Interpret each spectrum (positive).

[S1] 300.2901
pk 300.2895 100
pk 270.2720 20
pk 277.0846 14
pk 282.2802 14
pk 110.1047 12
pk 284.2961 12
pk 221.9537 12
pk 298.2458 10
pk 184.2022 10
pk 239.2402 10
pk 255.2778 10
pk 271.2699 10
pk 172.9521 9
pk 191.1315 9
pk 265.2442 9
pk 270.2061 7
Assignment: Composition C18H38NO2+; not identified further. Observed at 7.2 min.

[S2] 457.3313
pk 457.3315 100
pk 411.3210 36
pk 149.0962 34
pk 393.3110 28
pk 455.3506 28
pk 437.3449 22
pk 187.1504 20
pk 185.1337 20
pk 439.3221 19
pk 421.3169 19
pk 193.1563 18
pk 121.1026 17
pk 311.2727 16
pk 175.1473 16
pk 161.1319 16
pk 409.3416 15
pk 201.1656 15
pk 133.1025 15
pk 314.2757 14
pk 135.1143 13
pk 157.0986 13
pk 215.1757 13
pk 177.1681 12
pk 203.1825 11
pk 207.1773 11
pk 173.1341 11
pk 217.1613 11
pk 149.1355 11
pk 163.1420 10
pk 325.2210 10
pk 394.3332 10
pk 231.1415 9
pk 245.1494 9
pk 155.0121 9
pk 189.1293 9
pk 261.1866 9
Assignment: Ion formula probably C29H45O4+. Observed at 7.3 min.

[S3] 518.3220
pk 518.3186 100 <precursor>
pk 104.1067 51 <C5H14NO+>
pk 459.2455 48 <C21H41NaO7P+ (C3H9N lost)>
pk 479.3144 39
pk 515.3140 26
pk 146.9831 20 <C2H5NaO4P+>
pk 515.8229 19
pk 460.2449 17 <C20H40NNaO7P+ (C4H10 lost)>
pk 184.0732 16
pk 516.3196 13
pk 313.2723 12 <C19H37O3+>
pk 457.3373 9
pk 497.3313 8
pk 460.2771 8 <C21H44NNaO6P+ (C3H6O lost)>
pk 439.3372 7
pk 480.3275 7
pk 476.7220 7
pk 249.0098 7
pk 201.0382 6
pk 127.0160 6
pk 479.0149 6
pk 495.8113 5
pk 507.5002 5
pk 372.2704 5
pk 359.6868 5
pk 292.1650 5 <C11H28NNaO4P+>
pk 307.2505 5
pk 490.6643 5
pk 457.2644 5
pk 515.2321 5
pk 77.8796 4
pk 287.7367 4
pk 330.1564 4
pk 480.2748 4
pk 498.4983 4
pk 203.0184 4
Assignment: Likely the lipid LPC 16:0 (C24H50NO7P, [M+Na]+). Observed at 7.3 min.

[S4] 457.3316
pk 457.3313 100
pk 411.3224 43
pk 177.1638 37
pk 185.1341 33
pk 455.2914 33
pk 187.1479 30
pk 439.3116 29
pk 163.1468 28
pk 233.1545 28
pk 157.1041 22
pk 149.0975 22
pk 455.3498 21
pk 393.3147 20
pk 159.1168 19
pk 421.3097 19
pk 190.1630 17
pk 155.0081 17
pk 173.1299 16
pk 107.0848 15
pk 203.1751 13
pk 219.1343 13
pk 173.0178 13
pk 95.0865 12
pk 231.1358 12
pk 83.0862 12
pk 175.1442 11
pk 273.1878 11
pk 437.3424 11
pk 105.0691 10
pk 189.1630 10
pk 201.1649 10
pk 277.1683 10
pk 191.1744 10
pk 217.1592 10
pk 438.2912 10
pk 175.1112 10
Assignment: Composition C29H45O4+; not identified further. Observed at 7.3 min.

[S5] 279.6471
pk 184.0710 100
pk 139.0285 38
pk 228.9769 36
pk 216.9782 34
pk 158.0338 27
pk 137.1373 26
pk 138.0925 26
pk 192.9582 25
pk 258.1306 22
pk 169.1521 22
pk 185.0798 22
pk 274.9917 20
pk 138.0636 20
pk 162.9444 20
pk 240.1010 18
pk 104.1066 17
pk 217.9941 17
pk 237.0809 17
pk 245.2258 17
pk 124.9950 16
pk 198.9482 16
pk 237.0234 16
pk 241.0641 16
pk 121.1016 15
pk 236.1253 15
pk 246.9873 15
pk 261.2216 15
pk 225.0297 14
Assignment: Unassigned. Observed at 7.0 min.

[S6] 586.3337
pk 586.3340 100 <precursor>
pk 313.2722 71 <C19H37O3+>
pk 158.0802 47 <C7H12NO3+>
pk 532.3047 38 <C26H47NO8P+ (3 H2O lost)>
pk 314.2787 26
pk 550.3122 17 <C26H49NO9P+ (2 H2O lost)>
pk 176.0893 15
pk 533.2952 13
pk 122.0577 13
pk 194.1008 12
pk 514.2940 12 <C26H45NO7P+ (H8O4 lost)>
pk 140.0664 11
pk 557.8140 10
pk 294.0787 10
pk 448.5459 9
pk 86.0584 8
pk 504.3052 8
pk 382.0387 8
pk 159.0315 7 <C9H5NO2+•>
pk 448.8964 7
pk 567.2234 7
pk 425.6849 7
pk 536.5253 7
pk 104.1052 7
pk 581.3355 7
pk 583.3416 7
pk 279.1491 7
pk 534.3003 7
pk 220.0355 6
pk 227.0159 6
pk 289.9856 6
pk 314.3241 6
pk 428.4233 6
pk 482.9286 6
pk 513.3065 6
pk 515.2930 6
Assignment: Ion C26H53NO11P+, likely [M+H]+ of C26H52NO11P; structure open. This scan alone may not settle the call. Observed at 7.1 min.

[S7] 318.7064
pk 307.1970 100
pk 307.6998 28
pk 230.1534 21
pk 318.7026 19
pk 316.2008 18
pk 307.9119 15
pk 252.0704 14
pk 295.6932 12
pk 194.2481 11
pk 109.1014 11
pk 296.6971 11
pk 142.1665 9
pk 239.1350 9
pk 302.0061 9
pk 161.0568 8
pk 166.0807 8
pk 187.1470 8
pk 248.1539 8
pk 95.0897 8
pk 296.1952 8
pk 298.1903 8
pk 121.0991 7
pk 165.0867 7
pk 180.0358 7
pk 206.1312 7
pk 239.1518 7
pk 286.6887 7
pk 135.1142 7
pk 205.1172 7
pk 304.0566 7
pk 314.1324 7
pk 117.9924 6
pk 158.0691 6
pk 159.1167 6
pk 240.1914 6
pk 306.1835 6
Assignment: Low-mass fragments fit 109.1014 C8H13+. Observed at 7.0 min.

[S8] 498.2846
pk 184.0726 100 <C5H15NO4P+>
pk 496.3410 94
pk 313.2741 82 <C19H37O3+>
pk 498.2852 44 <precursor>
pk 393.2446 40
pk 314.2792 32
pk 480.2724 31 <C22H43NO8P+ (H2O lost)>
pk 106.0496 19 <C3H8NO3+>
pk 155.0093 15
pk 88.0374 11
pk 481.2724 9
pk 185.0770 9
pk 313.2284 9
pk 495.3436 7
pk 394.2415 7
pk 326.2713 6 <C19H36NO3+>
pk 95.0860 5 <C7H11+>
pk 472.2195 5
pk 478.3258 5
pk 444.0085 4
pk 455.8938 4
pk 79.0484 4
pk 105.1140 4
Assignment: A weak lead: LPS 16:0, C22H44NO9P, [M+H]+. This scan alone may not settle the call. Observed at 7.1 min.

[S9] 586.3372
pk 586.3344 100
pk 532.3048 43 <C26H47NO8P+ (3 H2O lost)>
pk 533.3085 40 <C23H50O11P+ (C3H3N lost)>
pk 313.2750 22 <C19H37O3+>
pk 176.0909 21 <C7H14NO4+>
pk 314.2736 16
pk 122.0567 12
pk 158.0813 10 <C7H12NO3+>
pk 220.0384 9
pk 294.0756 9
pk 140.0662 9
pk 584.3303 8
pk 177.0873 8
pk 314.0691 7
pk 214.1205 7 <C7H21NO4P+>
pk 504.3335 7 <C22H51NO9P+ (C4H2O2 lost)>
pk 567.1126 7
pk 477.5738 6
pk 504.2676 6
pk 514.2973 6 <C26H45NO7P+ (H8O4 lost)>
pk 524.4495 6
pk 206.0414 6 <C3H13NO7P+>
pk 460.2549 6
pk 510.2519 6
pk 550.2513 6
pk 344.0802 6
pk 524.3542 6
pk 526.3417 6
pk 235.1349 6 <C14H19O3+>
pk 456.2321 6
pk 503.0990 6
pk 549.4575 6
pk 320.0141 6
pk 537.1016 6
pk 550.3217 6
pk 139.1490 5 <C10H19+>
Assignment: Ion C26H53NO11P+, likely [M+H]+ of C26H52NO11P; structure open. This scan alone may not settle the call. Observed at 7.1 min.

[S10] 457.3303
pk 457.3322 100 <precursor>
pk 411.3271 76 <C28H43O2+ (CH2O2 lost)>
pk 149.0964 45 <C10H13O+>
pk 439.3210 42 <C29H43O3+ (H2O lost)>
pk 393.3110 32
pk 412.3342 28 <C28H44O2+•>
pk 193.1573 23
pk 440.3293 19 <C29H44O3+•>
pk 187.1496 18 <C14H19+>
pk 175.1448 16
pk 189.1627 16 <C14H21+>
pk 231.1387 13 <C15H19O2+>
pk 421.3108 12 <C29H41O2+ (2 H2O lost)>
pk 161.1305 12
pk 185.1334 12 <C14H17+>
pk 145.1028 10
pk 205.1236 10 <C13H17O2+>
pk 121.0957 10
pk 177.1609 10
pk 245.1560 9 <C16H21O2+>
pk 150.1070 9
pk 201.1656 9 <C15H21+>
pk 215.1857 9
pk 173.1315 9 <C13H17+>
pk 355.2632 8 <C24H35O2+>
pk 313.2108 8
pk 314.2787 8
pk 135.1187 8
pk 215.1546 8
pk 217.1573 8
pk 149.1293 8
pk 327.2712 7 <C23H35O+>
pk 199.1446 7
pk 203.1430 7 <C14H19O+>
pk 233.1576 7
pk 205.1621 7
Assignment: Ion C29H45O4+, likely [M+H]+ of C29H44O4; structure open. Observed at 6.9 min.

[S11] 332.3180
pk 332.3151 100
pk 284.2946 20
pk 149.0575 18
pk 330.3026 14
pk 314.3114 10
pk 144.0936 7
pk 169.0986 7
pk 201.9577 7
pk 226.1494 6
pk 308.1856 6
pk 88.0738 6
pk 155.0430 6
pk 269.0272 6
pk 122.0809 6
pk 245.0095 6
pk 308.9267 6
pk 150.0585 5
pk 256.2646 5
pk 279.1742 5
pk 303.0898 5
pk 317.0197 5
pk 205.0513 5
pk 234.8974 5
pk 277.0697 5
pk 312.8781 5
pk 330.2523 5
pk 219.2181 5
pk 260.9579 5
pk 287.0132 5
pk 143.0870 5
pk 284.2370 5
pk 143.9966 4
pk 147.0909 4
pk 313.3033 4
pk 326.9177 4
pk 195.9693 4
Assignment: Ion formula probably C19H42NO3+. This scan alone may not settle the call. Observed at 6.9 min.

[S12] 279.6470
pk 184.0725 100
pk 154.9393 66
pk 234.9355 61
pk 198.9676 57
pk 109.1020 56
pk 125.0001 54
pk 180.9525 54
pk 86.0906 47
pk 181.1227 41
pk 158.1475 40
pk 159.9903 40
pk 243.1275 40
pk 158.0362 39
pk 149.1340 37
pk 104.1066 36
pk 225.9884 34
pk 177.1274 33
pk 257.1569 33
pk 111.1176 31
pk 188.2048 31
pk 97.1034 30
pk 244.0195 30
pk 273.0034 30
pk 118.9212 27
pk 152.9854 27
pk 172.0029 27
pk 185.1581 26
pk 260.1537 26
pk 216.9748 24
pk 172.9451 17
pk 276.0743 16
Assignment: Not annotated. Observed at 7.0 min.

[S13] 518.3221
pk 518.3217 100
pk 479.3131 45
pk 459.2495 43 <C21H41NaO7P+ (C3H9N lost)>
pk 104.1057 25
pk 460.2661 12
pk 515.3210 10
pk 480.3184 10
pk 146.9827 9 <C2H5NaO4P+>
pk 507.4972 8
pk 516.3182 7
pk 457.3315 7
pk 314.2779 7
pk 515.8119 7
pk 313.2659 6
pk 498.4891 6
pk 508.0002 5
pk 496.3071 5
pk 445.2430 5
pk 498.9944 4
pk 411.3221 4 <C21H48O5P+>
pk 439.3115 4
pk 228.9777 4
pk 86.0971 4 <C5H12N+>
pk 258.9592 4
pk 364.0652 4
pk 495.7906 4
pk 174.0336 3
pk 315.2861 3
pk 495.2059 3
pk 322.9694 3
pk 449.5157 3
pk 357.6856 3
pk 147.9847 3
pk 437.1808 3
pk 496.8351 3
pk 515.2509 3
Assignment: A weak lead: LPC 16:0, C24H50NO7P, [M+Na]+. Observed at 7.3 min.

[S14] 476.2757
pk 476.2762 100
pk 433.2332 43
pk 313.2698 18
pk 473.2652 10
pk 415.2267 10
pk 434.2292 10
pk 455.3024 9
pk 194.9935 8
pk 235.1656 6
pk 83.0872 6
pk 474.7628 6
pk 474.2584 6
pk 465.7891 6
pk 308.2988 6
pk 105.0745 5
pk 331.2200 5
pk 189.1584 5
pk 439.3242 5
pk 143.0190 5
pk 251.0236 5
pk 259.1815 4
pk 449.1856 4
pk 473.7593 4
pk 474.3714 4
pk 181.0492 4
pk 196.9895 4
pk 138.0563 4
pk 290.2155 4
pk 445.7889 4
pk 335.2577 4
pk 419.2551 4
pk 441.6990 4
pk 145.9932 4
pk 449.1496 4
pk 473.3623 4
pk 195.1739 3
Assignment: A weak lead: LPE 16:0, C21H44NO7P, [M+Na]+. Observed at 7.2 min.

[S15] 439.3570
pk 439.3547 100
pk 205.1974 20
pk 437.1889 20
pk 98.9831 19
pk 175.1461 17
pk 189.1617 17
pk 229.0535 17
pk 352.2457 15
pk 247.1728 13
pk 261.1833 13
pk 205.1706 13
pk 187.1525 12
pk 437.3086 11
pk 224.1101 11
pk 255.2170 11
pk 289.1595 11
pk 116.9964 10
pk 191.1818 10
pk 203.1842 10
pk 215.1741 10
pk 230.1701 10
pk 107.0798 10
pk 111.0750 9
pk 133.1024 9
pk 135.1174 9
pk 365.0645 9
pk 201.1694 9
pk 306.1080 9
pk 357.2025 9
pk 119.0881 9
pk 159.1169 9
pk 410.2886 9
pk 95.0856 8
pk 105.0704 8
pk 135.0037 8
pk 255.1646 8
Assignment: Ion formula probably C30H47O2+. Much of the strong signal is not assigned to this ion. Observed at 6.9 min.

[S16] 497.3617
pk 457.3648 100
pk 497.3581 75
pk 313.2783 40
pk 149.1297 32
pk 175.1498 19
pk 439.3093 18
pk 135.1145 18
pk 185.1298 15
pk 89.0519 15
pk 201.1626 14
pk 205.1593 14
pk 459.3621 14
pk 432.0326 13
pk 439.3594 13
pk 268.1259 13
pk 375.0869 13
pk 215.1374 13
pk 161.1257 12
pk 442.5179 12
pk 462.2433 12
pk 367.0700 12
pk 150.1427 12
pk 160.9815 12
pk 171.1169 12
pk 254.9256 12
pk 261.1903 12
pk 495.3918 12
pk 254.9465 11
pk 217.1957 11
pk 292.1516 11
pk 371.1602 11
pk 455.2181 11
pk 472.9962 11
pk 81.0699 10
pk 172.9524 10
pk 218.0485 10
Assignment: Low-mass fragments fit 171.1169 C13H15+, 81.0699 C6H9+. Observed at 7.0 min.

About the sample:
Organism: Mus musculus
Mass spectrometer: maXis
Preparation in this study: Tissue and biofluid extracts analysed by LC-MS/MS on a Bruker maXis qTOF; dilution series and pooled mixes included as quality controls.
Material: feces
Dataset: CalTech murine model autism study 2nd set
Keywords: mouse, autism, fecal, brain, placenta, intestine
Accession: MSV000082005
